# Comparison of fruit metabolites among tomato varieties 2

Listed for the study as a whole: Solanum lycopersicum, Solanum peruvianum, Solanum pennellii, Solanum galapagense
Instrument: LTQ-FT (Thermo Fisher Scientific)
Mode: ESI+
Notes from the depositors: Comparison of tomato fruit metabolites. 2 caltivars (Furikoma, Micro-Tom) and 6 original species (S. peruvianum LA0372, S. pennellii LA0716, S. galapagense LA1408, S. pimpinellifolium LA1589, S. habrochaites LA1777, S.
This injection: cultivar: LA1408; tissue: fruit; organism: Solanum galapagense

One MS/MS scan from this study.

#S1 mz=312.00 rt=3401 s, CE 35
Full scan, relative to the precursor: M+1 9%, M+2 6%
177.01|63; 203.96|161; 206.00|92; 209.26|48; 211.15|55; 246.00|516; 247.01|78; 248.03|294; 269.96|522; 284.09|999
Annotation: Likely inorganic or metal-containing ion. This scan alone may not settle the call.
